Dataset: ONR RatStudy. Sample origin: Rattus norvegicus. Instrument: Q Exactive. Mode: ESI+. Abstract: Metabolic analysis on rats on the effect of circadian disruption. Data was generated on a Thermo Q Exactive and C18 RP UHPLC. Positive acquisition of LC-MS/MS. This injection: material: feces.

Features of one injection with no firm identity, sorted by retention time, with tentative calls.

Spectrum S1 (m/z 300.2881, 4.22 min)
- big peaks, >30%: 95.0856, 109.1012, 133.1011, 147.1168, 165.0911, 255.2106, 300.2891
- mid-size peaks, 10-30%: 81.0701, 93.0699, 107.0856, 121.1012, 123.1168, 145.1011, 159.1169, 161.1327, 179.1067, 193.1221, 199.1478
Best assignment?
Low-mass fragments fit 95.0856 C7H11+, 93.0699 C7H9+, 81.0701 C6H9+.

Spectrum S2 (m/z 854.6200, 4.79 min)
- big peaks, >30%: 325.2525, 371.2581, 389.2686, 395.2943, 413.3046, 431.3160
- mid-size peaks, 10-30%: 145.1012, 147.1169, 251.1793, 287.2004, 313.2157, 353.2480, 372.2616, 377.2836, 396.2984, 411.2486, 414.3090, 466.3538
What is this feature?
Low-mass fragments fit 147.1169 C11H15+, 145.1012 C11H13+.

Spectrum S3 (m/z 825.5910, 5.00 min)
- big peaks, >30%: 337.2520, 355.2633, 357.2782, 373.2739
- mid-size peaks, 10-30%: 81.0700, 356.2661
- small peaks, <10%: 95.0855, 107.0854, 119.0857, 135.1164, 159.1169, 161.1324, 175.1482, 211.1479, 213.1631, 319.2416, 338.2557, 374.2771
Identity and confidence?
Low-mass fragments fit 161.1324 C12H17+, 135.1164 C10H15+, 119.0857 C9H11+, 107.0854 C8H11+, 95.0855 C7H11+, 81.0700 C6H9+.

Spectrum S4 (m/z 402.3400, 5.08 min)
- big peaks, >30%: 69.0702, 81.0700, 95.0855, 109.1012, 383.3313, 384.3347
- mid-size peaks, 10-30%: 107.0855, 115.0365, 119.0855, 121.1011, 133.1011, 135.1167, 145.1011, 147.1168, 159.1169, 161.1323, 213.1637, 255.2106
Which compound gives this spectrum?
Low-mass fragments fit 161.1323 C12H17+, 159.1169 C12H15+, 147.1168 C11H15+, 145.1011 C11H13+, 135.1167 C10H15+, 119.0855 C9H11+, 109.1012 C8H13+, 107.0855 C8H11+, 95.0855 C7H11+, 81.0700 C6H9+, 69.0702 C5H9+.

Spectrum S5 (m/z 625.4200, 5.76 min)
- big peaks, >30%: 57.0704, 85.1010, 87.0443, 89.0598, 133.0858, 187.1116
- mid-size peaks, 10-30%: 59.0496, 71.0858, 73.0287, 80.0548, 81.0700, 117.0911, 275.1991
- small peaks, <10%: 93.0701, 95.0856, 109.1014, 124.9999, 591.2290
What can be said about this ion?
Low-mass fragments fit 109.1014 C8H13+, 95.0856 C7H11+, 93.0701 C7H9+, 89.0598 C4H9O2+, 87.0443 C4H7O2+, 85.1010 C6H13+, 81.0700 C6H9+, 73.0287 C3H5O2+, 71.0858 C5H11+, 59.0496 C3H7O+, 57.0704 C4H9+. Often a marker: 89.0598 (polyethylene glycol unit); isomers are possible.
